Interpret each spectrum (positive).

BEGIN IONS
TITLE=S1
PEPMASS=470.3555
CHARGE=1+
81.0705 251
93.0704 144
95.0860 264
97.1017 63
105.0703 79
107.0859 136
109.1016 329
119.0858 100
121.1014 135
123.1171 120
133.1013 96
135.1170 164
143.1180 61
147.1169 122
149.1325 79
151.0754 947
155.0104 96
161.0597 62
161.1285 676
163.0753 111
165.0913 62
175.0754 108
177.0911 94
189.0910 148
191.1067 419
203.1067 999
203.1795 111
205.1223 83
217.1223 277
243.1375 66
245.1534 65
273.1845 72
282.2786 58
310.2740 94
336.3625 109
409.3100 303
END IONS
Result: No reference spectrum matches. Formula: undetermined. Small ions: 161.1285 C7H17N2O2+, 149.1325 C11H17+, 147.1169 C11H15+, 143.1180 C7H15N2O+, 135.1170 C10H15+, 133.1013 C10H13+, 123.1171 C9H15+, 121.1014 C9H13+, 119.0858 C9H11+, 109.1016 C8H13+, 107.0859 C8H11+, 105.0703 C8H9+, 97.1017 C7H13+, 95.0860 C7H11+, 93.0704 C7H9+, 81.0705 C6H9+. Eluted at 9.7 min.

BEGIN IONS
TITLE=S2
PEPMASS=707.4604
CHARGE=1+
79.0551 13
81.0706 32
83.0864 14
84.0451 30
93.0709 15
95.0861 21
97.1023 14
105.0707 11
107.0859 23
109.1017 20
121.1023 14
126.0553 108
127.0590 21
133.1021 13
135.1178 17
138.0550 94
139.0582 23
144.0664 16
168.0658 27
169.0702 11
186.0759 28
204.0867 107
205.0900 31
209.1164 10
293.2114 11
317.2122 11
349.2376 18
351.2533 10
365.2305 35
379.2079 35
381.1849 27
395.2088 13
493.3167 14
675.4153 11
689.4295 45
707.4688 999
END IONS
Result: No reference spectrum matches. Formula: undetermined. Small ions: 168.0658 C8H10NO3+, 144.0664 C6H10NO3+, 138.0550 C7H8NO2+, 126.0553 C6H8NO2+, 109.1017 C8H13+, 107.0859 C8H11+, 105.0707 C8H9+, 95.0861 C7H11+, 84.0451 C4H6NO+, 81.0706 C6H9+. Eluted at 9.6 min.

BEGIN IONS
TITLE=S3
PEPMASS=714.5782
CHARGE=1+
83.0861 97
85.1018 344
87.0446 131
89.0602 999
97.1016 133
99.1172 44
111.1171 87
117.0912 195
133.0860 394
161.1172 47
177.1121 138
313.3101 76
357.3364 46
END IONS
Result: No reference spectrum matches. Formula: undetermined. Small ions: 133.0860 C6H13O3+, 117.0912 C6H13O2+, 111.1171 C8H15+, 97.1016 C7H13+, 89.0602 C4H9O2+, 87.0446 C4H7O2+, 85.1018 C6H13+, 83.0861 C6H11+. Eluted at 10.7 min.

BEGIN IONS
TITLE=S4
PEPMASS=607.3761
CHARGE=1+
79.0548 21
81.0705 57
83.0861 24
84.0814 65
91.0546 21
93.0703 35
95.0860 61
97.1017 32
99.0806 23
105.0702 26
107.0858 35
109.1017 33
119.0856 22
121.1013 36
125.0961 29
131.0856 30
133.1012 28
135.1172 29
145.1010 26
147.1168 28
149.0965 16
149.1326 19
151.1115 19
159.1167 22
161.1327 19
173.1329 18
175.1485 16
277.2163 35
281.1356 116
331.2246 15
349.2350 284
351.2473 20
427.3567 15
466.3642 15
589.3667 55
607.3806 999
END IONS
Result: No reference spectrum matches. Formula: undetermined. Losses from the precursor: H2O to 589.3667. Small ions: 173.1329 C13H17+, 161.1327 C12H17+, 159.1167 C12H15+, 149.1326 C11H17+, 149.0965 C10H13O+, 147.1168 C11H15+, 145.1010 C11H13+, 135.1172 C10H15+, 133.1012 C10H13+, 131.0856 C10H11+, 125.0961 C8H13O+, 121.1013 C9H13+, 119.0856 C9H11+, 109.1017 C8H13+, 107.0858 C8H11+, 105.0702 C8H9+, 99.0806 C6H11O+, 97.1017 C7H13+, 95.0860 C7H11+, 93.0703 C7H9+, 91.0546 C7H7+, 84.0814 C5H10N+, 83.0861 C6H11+, 81.0705 C6H9+, 79.0548 C6H7+. Eluted at 9.5 min.

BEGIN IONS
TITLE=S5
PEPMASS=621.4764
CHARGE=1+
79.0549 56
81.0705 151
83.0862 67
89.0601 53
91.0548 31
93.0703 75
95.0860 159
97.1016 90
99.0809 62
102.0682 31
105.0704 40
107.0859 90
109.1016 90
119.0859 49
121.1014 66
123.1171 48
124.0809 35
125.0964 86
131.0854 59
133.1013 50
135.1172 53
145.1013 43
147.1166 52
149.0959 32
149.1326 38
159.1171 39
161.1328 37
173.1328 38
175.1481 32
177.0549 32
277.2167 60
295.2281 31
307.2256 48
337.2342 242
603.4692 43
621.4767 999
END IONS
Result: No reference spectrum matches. Formula: undetermined. Small ions: 173.1328 C13H17+, 161.1328 C12H17+, 159.1171 C12H15+, 149.1326 C11H17+, 147.1166 C11H15+, 145.1013 C11H13+, 135.1172 C10H15+, 133.1013 C10H13+, 131.0854 C10H11+, 125.0964 C8H13O+, 123.1171 C9H15+, 121.1014 C9H13+, 119.0859 C9H11+, 109.1016 C8H13+, 107.0859 C8H11+, 105.0704 C8H9+, 99.0809 C6H11O+, 97.1016 C7H13+, 95.0860 C7H11+, 93.0703 C7H9+, 91.0548 C7H7+, 89.0601 C4H9O2+, 83.0862 C6H11+, 81.0705 C6H9+, 79.0549 C6H7+. Eluted at 10.4 min.

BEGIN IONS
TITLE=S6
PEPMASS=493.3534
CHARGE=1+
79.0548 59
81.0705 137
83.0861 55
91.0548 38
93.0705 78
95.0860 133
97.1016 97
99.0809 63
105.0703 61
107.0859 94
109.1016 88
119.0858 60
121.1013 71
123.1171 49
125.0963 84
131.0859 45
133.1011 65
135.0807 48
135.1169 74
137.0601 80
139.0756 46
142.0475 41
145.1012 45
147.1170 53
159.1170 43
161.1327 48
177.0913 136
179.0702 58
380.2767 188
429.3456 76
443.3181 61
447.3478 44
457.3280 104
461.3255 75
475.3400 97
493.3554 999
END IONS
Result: Ion formula C29H49O6+; adduct and structure open. Eluted at 10.1 min.
Annotated peaks: 79.0548 C6H7+ | 81.0705 C6H9+ | 83.0861 C6H11+ | 91.0548 C7H7+ | 93.0705 C7H9+ | 95.0860 C7H11+ | 97.1016 C7H13+ | 99.0809 C6H11O+ | 105.0703 C8H9+ | 107.0859 C8H11+ | 109.1016 C8H13+ | 119.0858 C9H11+ | 121.1013 C9H13+ | 123.1171 C9H15+ | 125.0963 C8H13O+ | 131.0859 C10H11+ | 133.1011 C10H13+ | 135.0807 C9H11O+ | 135.1169 C10H15+ | 137.0601 C8H9O2+ | 139.0756 C8H11O2+ | 145.1012 C11H13+ | 147.1170 C11H15+ | 159.1170 C12H15+ | 161.1327 C12H17+ | 177.0913 C11H13O2+ | 179.0702 C10H11O3+ | 443.3181 C28H43O4+ | 447.3478 C28H47O4+ | 461.3255 C28H45O5+ | 493.3554 C29H49O6+ (precursor)

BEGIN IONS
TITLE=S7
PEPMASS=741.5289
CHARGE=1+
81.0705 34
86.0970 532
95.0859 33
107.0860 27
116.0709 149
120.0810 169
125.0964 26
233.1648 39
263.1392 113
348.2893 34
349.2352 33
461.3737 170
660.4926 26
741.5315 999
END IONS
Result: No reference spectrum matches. Formula: undetermined. Small ions: 120.0810 C8H10N+, 116.0709 C5H10NO2+, 107.0860 C8H11+, 95.0859 C7H11+, 86.0970 C5H12N+, 81.0705 C6H9+. Eluted at 10.4 min.

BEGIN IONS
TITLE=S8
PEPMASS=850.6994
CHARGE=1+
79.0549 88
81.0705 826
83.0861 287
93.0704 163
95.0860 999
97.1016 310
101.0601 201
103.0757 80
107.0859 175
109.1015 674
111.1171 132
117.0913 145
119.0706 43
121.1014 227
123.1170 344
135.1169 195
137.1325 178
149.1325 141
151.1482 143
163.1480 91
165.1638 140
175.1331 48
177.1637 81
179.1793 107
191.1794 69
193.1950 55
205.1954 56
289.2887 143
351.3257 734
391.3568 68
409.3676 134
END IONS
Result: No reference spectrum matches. Formula: undetermined. Small ions: 165.1638 C12H21+, 163.1480 C12H19+, 151.1482 C11H19+, 149.1325 C11H17+, 137.1325 C10H17+, 135.1169 C10H15+, 123.1170 C9H15+, 121.1014 C9H13+, 117.0913 C6H13O2+, 111.1171 C8H15+, 109.1015 C8H13+, 107.0859 C8H11+, 103.0757 C5H11O2+, 101.0601 C5H9O2+, 97.1016 C7H13+, 95.0860 C7H11+, 93.0704 C7H9+, 83.0861 C6H11+, 81.0705 C6H9+, 79.0549 C6H7+. Eluted at 12.0 min.

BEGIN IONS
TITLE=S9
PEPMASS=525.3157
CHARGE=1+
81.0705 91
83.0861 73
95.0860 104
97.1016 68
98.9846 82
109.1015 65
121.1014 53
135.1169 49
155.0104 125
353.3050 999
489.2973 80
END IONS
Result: A weak lead: LPG 19:1, C25H49O9P, [M+H]+. Eluted at 10.2 min.
Annotated peaks: 81.0705 C6H9+ | 83.0861 C6H11+ | 95.0860 C7H11+ | 97.1016 C7H13+ | 98.9846 H4O4P+ | 109.1015 C8H13+ | 121.1014 C9H13+ | 135.1169 C10H15+ | 155.0104 C3H8O5P+ | 353.3050 C22H41O3+ | 489.2973 C25H46O7P+

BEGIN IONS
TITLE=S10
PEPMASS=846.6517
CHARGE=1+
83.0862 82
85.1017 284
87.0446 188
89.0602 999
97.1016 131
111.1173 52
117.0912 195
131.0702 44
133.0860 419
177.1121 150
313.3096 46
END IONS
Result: Ion C43H92NO14+, likely [M+NH4]+ of C43H88O14; structure open. Likely class: Organooxygen compounds. Eluted at 10.7 min.
Annotated peaks: 83.0862 C6H11+ | 85.1017 C6H13+ | 87.0446 C4H7O2+ | 89.0602 C4H9O2+ | 97.1016 C7H13+ | 111.1173 C8H15+ | 117.0912 C6H13O2+ | 131.0702 C6H11O3+ | 133.0860 C6H13O3+ | 177.1121 C8H17O4+ | 313.3096 C20H41O2+

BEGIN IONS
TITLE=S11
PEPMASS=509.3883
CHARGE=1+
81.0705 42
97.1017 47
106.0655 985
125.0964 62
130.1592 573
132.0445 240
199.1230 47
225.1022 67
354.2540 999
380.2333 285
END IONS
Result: Tentatively CCCCCCCCNC(=O)Nc1ccc(Cc2ccc(NC(=O)NCCCCCCCC)cc2)cc1 (C31H48N4O2, [M+H]+). Eluted at 10.1 min.
Possible structures for C31H48N4O2 [M+H]+ (probability): 0.64 CCCCCCCCNC(=O)Nc1ccc(Cc2ccc(NC(=O)NCCCCCCCC)cc2)cc1 | 0.04 CCCCC(CC)CNC(=O)Nc1ccc(Cc2ccc(NC(=O)NCC(CC)CCCC)cc2)cc1 | 0.32 not listed
Annotated peaks: 81.0705 C6H9+ | 97.1017 C7H13+ | 106.0655 C7H8N+ | 125.0964 C8H13O+ | 130.1592 C8H20N+ | 132.0445 C8H6NO+ | 199.1230 C13H15N2+ | 225.1022 C14H13N2O+ | 354.2540 C22H32N3O+ | 380.2333 C23H30N3O2+

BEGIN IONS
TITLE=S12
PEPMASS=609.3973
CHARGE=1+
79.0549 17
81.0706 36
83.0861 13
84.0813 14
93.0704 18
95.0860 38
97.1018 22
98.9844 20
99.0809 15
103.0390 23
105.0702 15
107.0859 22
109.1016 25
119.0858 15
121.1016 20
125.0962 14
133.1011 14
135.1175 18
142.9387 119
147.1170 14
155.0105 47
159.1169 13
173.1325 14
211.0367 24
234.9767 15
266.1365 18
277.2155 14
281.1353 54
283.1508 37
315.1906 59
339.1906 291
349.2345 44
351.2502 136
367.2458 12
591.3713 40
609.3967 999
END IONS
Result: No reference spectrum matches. Formula: undetermined. Small ions: 135.1175 C10H15+, 121.1016 C9H13+, 119.0858 C9H11+, 109.1016 C8H13+, 107.0859 C8H11+, 105.0702 C8H9+, 103.0390 C4H7O3+, 99.0809 C6H11O+, 97.1018 C7H13+, 95.0860 C7H11+, 93.0704 C7H9+, 81.0706 C6H9+, 79.0549 C6H7+. Eluted at 9.5 min.

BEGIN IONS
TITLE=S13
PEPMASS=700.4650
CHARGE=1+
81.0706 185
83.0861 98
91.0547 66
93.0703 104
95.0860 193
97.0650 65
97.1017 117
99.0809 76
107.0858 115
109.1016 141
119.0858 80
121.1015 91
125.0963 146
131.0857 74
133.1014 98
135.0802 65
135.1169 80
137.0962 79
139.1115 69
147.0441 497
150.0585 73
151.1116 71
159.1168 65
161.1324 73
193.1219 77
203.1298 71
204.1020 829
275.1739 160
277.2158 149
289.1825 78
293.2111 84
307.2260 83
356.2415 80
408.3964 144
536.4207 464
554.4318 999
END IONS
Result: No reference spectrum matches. Formula: undetermined. Small ions: 161.1324 C12H17+, 159.1168 C12H15+, 137.0962 C9H13O+, 135.1169 C10H15+, 133.1014 C10H13+, 131.0857 C10H11+, 125.0963 C8H13O+, 121.1015 C9H13+, 119.0858 C9H11+, 109.1016 C8H13+, 107.0858 C8H11+, 99.0809 C6H11O+, 97.1017 C7H13+, 97.0650 C6H9O+, 95.0860 C7H11+, 93.0703 C7H9+, 91.0547 C7H7+, 83.0861 C6H11+, 81.0706 C6H9+. Eluted at 9.8 min.

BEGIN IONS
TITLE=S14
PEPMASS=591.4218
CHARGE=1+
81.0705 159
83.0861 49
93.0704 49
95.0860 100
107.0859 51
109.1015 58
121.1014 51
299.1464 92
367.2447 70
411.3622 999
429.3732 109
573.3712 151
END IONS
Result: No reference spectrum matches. Formula candidates: C30H59N2O9+ (score 0.39, explains 93%). Small ions: 121.1014 C9H13+, 109.1015 C8H13+, 107.0859 C8H11+, 95.0860 C7H11+, 81.0705 C6H9+. Eluted at 10.3 min.

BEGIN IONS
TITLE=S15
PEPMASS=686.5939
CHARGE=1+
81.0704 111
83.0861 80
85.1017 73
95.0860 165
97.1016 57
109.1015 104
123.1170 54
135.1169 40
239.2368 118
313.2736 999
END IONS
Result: Ion C40H80NO7+, likely [M+NH4]+ of C40H76O7; structure open. Eluted at 12.4 min.
Annotated peaks: 81.0704 C6H9+ | 83.0861 C6H11+ | 85.1017 C6H13+ | 95.0860 C7H11+ | 97.1016 C7H13+ | 109.1015 C8H13+ | 123.1170 C9H15+ | 135.1169 C10H15+ | 239.2368 C16H31O+ | 313.2736 C19H37O3+

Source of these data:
Species: Mus musculus
MS platform: Q Exactive
Preparation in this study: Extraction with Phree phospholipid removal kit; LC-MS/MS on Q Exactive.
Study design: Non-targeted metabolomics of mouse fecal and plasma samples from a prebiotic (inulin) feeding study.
Extract: Phree phospholipid removal kit
Treatment: inulin prebiotic
Material: feces
Title: Plasma and Fecal Samples
Repository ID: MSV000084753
